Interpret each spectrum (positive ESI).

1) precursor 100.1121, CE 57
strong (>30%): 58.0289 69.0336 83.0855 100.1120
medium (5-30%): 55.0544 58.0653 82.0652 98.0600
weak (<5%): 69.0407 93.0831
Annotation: The ion is C6H14N+. The spectrum may be mixed. It comes off at 280 s.

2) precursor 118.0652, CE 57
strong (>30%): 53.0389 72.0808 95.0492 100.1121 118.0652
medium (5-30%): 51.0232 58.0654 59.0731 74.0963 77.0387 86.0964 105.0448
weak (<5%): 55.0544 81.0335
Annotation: The ion is C8H8N+. It comes off at 286 s.

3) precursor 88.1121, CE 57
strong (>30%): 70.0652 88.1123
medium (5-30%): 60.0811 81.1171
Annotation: Ion C5H14N+, likely [M+H]+ of C5H13N; structure open. The spectrum may be mixed. It comes off at 279 s.

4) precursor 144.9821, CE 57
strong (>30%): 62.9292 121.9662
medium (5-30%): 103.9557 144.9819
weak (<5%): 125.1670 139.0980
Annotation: Likely inorganic or metal-containing ion. Confidence 0.80. It comes off at 289 s.

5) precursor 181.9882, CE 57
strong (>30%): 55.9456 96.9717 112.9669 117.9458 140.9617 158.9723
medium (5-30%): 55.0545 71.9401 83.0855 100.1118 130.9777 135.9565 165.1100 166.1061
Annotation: Likely inorganic or metal-containing ion. Confidence 0.80. It comes off at 287 s.

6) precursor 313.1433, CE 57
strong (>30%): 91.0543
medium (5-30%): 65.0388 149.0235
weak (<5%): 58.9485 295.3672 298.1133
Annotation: Likely Benzyl butyl phthalate, CCCCOC(=O)c1ccccc1C(=O)OCc1ccccc1 or a close isomer (C19H20O4, [M+H]+). Class: Benzene and substituted derivatives. Confidence 0.85. It comes off at 286 s.
Peak assignments: m/z 65.0388 C5H5+; m/z 91.0543 C7H7+; m/z 149.0235 C8H5O3+
Chance of each structure for C19H20O4 [M+H]+: Benzyl butyl phthalate, CCCCOC(=O)c1ccccc1C(=O)OCc1ccccc1: 85%; something else: 15%

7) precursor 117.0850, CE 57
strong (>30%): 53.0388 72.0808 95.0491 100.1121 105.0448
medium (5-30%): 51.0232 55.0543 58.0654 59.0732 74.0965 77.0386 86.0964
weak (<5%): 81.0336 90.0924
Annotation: Unknown. It comes off at 289 s.

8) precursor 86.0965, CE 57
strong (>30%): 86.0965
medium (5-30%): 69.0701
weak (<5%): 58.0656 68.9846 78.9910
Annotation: Ion C5H12N+, likely [M+H]+ of C5H11N; structure open. Confidence 0.86. It comes off at 286 s.
Peak assignments: m/z 58.0656 C3H8N+ loss of C2H4; m/z 69.0701 C5H9+ loss of NH3; m/z 86.0965 precursor
Chance of each structure for C5H11N [M+H]+: Piperidine, C1CCNCC1: 15%; 3-methylbut-3-en-2-amine, C=C(C)C(C)N: 4%; 3-methylbut-1-en-1-amine, CC(C)C=CN: 3%; something else: 78%

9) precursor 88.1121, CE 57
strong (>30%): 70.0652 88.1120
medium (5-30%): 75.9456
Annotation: The ion is C5H14N+. This scan alone may not settle the call. The spectrum may be mixed. It comes off at 284 s.

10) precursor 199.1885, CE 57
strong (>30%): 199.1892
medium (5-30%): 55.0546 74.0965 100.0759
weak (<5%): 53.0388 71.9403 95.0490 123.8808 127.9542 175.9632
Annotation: Tentatively Azacyclotridecan-2-one, O=C1CCCCCCCCCCCN1 (C12H23NO, [M+H]+). The selected precursor is its M+1 isotope peak. Confidence 0.70. It comes off at 288 s.

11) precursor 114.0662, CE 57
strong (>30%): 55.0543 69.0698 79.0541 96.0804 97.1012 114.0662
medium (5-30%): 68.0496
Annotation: Best ion formula, uncertain: C4H8N3O+. The spectrum may be mixed. It comes off at 281 s.

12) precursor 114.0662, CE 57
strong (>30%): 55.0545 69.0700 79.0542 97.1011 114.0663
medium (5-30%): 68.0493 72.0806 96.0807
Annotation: Best ion formula, uncertain: C4H8N3O+. The spectrum may be mixed. It comes off at 285 s.

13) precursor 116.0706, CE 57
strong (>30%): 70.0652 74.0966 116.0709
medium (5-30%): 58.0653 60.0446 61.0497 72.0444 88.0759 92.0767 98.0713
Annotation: Likely Proline, O=C(O)C1CCCN1 or a close isomer (C5H9NO2, [M+H]+). Class: Carboxylic acids and derivatives. Confidence 0.77. The spectrum may be mixed. It comes off at 288 s.
Peak assignments: m/z 58.0653 C3H8N+ loss of C2H2O2; m/z 60.0446 C2H6NO+ loss of C3H4O; m/z 70.0652 C4H8N+ loss of CH2O2; m/z 72.0444 C3H6NO+ loss of C2H4O; m/z 88.0759 C4H10NO+ loss of CO; m/z 116.0709 precursor
Chance of each structure for C5H9NO2 [M+H]+: Proline, O=C(O)C1CCCN1: 25%; 2-(prop-1-enylamino)acetic acid, CC=CNCC(=O)O: 3%; something else: 72%

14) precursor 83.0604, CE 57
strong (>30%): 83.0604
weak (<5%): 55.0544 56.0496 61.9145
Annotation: Ion C4H7N2+, likely [M+H]+ of C4H6N2; structure open. Confidence 0.90. It comes off at 279 s.
Peak assignments: m/z 56.0496 C3H6N+ loss of HCN; m/z 83.0604 precursor
Chance of each structure for C4H6N2 [M+H]+: Fomepizole, Cc1cn[nH]c1: 34%; 1-Methylimidazole, Cn1ccnc1: 5%; 4-methylimidazole, Cc1cnc[nH]1: 5%; something else: 56%

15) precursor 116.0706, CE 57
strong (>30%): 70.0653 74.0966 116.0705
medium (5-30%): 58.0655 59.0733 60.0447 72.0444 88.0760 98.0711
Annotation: Losses from the precursor: CH2O2 to 70.0653. Low-mass fragments fit 88.0760 C4H10NO+, 72.0444 C3H6NO+, 70.0653 C4H8N+, 60.0447 C2H6NO+, 58.0655 C3H8N+. The spectrum may be mixed. It comes off at 283 s.

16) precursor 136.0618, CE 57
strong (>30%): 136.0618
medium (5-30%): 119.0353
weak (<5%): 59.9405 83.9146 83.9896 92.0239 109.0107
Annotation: The ion is C5H6N5+. Class: Imidazopyrimidines. This scan alone may not settle the call. Confidence 0.98. It comes off at 284 s.
Peak assignments: m/z 92.0239 C4H2N3+ loss of CH4N2; m/z 119.0353 C5H3N4+ loss of NH3; m/z 136.0618 precursor

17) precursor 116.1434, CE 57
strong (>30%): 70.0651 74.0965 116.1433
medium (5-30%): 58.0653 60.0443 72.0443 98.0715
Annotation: Ion C7H18N+, likely [M+H]+ of C7H17N; structure open. The spectrum may be mixed. It comes off at 282 s.

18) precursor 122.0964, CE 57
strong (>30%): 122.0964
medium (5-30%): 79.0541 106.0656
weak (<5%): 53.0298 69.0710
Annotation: Ion C8H12N+, likely [M+H]+ of C8H11N; structure open. Confidence 0.78. It comes off at 283 s.
Peak assignments: m/z 79.0541 C6H7+ loss of C2H5N; m/z 106.0656 C7H8N+ loss of CH4; m/z 122.0964 precursor
Chance of each structure for C8H11N [M+H]+: 2,4,6-Trimethylpyridine, Cc1cc(C)nc(C)c1: 37%; 2-ethyl-6-methylpyridine, CCc1cccc(C)n1: 11%; N,N-Dimethylaniline, CN(C)c1ccccc1: 8%; something else: 44%

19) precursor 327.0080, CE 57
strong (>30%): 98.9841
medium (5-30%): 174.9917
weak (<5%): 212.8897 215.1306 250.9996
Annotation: Best ion formula, uncertain: C9H19Cl3O4P+. Confidence 0.80. It comes off at 281 s.
Chance of each structure for C9H18Cl3O4P [M+H]+: Tris(2-chloropropyl) phosphate, CC(Cl)COP(=O)(OCC(C)Cl)OCC(C)Cl: 39%; Tris(1-chloro-2-propyl)phosphate, CC(CCl)OP(=O)(OC(C)CCl)OC(C)CCl: 17%; bis(1-chloropropan-2-yl) 2-chloropropyl phosphate, CC(Cl)COP(=O)(OC(C)CCl)OC(C)CCl: 6%; 1-chloropropan-2-yl bis(2-chloropropyl) phosphate, CC(Cl)COP(=O)(OCC(C)Cl)OC(C)CCl: 4%; Tris(3-chloropropyl) phosphate, O=P(OCCCCl)(OCCCCl)OCCCCl: 4%; something else: 30%

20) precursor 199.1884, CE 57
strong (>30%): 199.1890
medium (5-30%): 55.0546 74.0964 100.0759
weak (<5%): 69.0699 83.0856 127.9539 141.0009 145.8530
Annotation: Tentatively Azacyclotridecan-2-one, O=C1CCCCCCCCCCCN1 (C12H23NO, [M+H]+). The selected precursor is its M+1 isotope peak. Confidence 0.69. It comes off at 283 s.

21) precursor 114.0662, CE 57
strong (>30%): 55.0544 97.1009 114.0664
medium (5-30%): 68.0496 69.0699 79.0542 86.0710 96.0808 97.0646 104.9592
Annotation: Best ion formula, uncertain: C4H8N3O+. This scan alone may not settle the call. The spectrum may be mixed. It comes off at 289 s.

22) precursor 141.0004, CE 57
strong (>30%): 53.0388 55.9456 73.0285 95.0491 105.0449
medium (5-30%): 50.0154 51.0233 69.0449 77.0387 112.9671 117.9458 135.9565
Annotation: The ion is C6H5O2S+. Much of the strong signal is not assigned to this ion. It comes off at 283 s.

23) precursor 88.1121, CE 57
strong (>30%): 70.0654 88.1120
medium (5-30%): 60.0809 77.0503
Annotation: The ion is C5H14N+. This scan alone may not settle the call. The spectrum may be mixed. It comes off at 288 s.

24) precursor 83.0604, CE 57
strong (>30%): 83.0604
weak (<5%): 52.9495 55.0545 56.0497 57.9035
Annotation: Ion C4H7N2+, likely [M+H]+ of C4H6N2; structure open. It comes off at 288 s.

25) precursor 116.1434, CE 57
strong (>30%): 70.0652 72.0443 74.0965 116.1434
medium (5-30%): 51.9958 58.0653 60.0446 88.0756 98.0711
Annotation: Ion C7H18N+, likely [M+H]+ of C7H17N; structure open. The spectrum may be mixed. It comes off at 287 s.

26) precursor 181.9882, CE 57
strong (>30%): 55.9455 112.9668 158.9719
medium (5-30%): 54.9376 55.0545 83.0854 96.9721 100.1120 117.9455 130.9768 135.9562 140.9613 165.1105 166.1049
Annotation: Likely inorganic or metal-containing ion. Confidence 0.80. It comes off at 282 s.

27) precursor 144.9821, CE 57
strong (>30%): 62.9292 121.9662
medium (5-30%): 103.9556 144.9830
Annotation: Likely inorganic or metal-containing ion. Confidence 0.80. It comes off at 284 s.

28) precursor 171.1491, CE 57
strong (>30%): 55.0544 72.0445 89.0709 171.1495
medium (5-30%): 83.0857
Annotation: Ion C9H19N2O+, likely [M+H]+ of C9H18N2O; structure open. Confidence 0.89. It comes off at 283 s.
Peak assignments: m/z 55.0544 C4H7+; m/z 72.0445 C3H6NO+ loss of C6H13N; m/z 83.0857 C6H11+ loss of C3H8N2O; m/z 89.0709 C3H9N2O+ loss of C6H10; m/z 171.1495 precursor
Chance of each structure for C9H18N2O [M+H]+: 3-Cyclohexyl-1,1-dimethylurea, CN(C)C(=O)NC1CCCCC1: 28%; something else: 72%

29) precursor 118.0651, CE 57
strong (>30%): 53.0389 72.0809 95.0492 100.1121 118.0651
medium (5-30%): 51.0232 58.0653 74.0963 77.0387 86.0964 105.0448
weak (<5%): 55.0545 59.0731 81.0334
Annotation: The ion is C8H8N+. It comes off at 282 s.

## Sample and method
MS platform: Thermo Q Exactive HF hybrid Orbitrap
Study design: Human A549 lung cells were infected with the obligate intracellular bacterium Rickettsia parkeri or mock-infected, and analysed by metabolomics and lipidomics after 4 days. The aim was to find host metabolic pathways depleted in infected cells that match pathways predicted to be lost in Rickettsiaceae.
Run type: blank
Data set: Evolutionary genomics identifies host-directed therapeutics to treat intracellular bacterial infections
